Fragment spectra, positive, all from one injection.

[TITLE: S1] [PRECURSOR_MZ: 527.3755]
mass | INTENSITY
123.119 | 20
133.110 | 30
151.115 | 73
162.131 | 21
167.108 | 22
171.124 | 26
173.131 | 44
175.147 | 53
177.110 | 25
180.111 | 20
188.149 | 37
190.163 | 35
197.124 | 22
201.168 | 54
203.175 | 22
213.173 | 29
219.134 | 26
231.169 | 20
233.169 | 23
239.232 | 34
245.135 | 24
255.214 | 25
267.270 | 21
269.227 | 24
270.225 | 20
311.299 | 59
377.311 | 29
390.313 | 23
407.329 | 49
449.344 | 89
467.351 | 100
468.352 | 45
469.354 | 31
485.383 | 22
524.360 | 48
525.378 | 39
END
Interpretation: Ion formula probably C33H51O5+. A better scan would help confirm this. Some main peaks are unassigned, so the spectrum may be mixed. Eluted at 8.0 min.

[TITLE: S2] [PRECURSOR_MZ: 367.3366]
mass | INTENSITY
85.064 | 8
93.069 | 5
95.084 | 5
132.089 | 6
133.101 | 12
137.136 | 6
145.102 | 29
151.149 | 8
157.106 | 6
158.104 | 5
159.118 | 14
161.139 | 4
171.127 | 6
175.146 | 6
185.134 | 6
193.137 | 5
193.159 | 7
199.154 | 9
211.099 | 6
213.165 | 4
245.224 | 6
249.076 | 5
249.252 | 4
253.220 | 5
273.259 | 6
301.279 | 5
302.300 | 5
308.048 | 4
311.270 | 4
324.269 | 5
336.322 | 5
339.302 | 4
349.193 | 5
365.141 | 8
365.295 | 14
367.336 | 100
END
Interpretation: The ion is C27H43+. A better scan would help confirm this. Eluted at 8.0 min.

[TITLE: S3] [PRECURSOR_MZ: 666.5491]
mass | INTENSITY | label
121.062 | 7 | 
145.122 | 100 | C8H17O2+
165.094 | 4 | 
192.140 | 7 | 
217.176 | 10 | 
229.112 | 4 | 
277.162 | 5 | C13H25O6+
289.237 | 36 | C16H33O4+
290.239 | 21 | 
291.244 | 4 | 
307.141 | 5 | 
323.296 | 4 | C21H39O2+
329.203 | 4 | 
361.288 | 8 | C27H37+
361.311 | 6 | C24H41O2+
409.326 | 4 | 
433.354 | 10 | C24H49O6+
434.350 | 4 | C23H48NO6+
435.318 | 9 | 
505.415 | 12 | 
649.522 | 21 | C36H73O9+ loss of NH3
650.516 | 5 | C35H72NO9+ loss of CH4
663.448 | 5 | 
664.483 | 6 | 
666.548 | 24 | C36H76NO9+ (precursor)
END
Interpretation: Likely formula C36H72O9 ([M+NH4]+, ion C36H76NO9+). Eluted at 8.0 min.
Chance of each structure for C36H72O9 [M+NH4]+: 1,6,11,16,21,26,31,36,41-nonaoxacyclopentatetracontane, C1CCOCCCCOCCCCOCCCCOCCCCOCCCCOCCCCOCCCCOCCCCOC1 (0.47) | CCC1COC(CC)COC(CC)COC(CC)COC(CC)COC(CC)COC(CC)COC(CC)COC(CC)CO1 (in silico) (0.03) | none of these (0.50)

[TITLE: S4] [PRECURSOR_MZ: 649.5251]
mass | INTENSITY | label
117.092 | 5 | 
145.121 | 100 | C8H17O2+
146.124 | 12 | 
175.134 | 9 | C9H19O3+
233.170 | 4 | 
289.241 | 12 | 
411.363 | 4 | 
END
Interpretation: Ion formula probably C36H73O9+. A better scan would help confirm this. Eluted at 8.0 min.

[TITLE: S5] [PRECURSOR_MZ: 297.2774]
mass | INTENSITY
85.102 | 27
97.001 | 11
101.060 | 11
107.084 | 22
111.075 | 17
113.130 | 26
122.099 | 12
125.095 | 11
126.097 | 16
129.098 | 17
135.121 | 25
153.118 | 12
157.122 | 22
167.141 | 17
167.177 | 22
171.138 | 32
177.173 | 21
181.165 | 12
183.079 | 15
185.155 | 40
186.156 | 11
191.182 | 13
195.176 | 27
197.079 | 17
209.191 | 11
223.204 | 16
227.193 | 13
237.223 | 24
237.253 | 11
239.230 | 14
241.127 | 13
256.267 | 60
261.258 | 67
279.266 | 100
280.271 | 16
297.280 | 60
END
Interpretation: The ion is C19H37O2+. Eluted at 8.0 min.

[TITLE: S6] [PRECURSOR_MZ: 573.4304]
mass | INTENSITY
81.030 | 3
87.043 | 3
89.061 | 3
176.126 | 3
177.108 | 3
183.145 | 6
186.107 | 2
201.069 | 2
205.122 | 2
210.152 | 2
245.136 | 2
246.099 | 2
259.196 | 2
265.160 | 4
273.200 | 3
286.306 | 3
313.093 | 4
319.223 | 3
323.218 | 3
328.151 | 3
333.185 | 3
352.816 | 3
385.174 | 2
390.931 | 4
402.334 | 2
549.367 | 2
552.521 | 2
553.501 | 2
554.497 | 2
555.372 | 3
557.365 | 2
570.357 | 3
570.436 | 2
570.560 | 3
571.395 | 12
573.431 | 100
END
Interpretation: Ion formula probably C30H62NaO8+. This ion alone may not settle the call. Eluted at 8.0 min.

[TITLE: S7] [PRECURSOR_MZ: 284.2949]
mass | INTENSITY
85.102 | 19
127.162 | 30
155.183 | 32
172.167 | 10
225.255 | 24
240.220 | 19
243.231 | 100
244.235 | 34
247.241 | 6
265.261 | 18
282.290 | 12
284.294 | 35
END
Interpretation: Ion formula probably C18H38NO+. Some main peaks are unassigned, so the spectrum may be mixed. Eluted at 8.0 min.

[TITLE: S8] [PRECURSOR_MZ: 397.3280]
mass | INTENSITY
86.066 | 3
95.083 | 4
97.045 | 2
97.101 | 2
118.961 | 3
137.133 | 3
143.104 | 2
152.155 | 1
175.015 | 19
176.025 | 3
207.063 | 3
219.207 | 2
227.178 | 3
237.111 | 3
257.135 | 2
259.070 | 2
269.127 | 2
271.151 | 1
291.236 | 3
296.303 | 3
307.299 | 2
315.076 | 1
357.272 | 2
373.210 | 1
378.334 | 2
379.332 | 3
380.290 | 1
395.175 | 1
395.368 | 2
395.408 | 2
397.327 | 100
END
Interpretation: Ion formula probably C24H45O4+. A better scan would help confirm this. Eluted at 8.1 min.

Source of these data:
Species: Homo sapiens
Mass spectrometer: maXis
Preparation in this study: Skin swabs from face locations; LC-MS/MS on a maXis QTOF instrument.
Time: day 14, 0 hours after use
Material: facial skin swab
Treatment: Colgate facial cleanser
Study: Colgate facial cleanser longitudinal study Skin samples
Keywords: Facial cleanser, skin, temporal
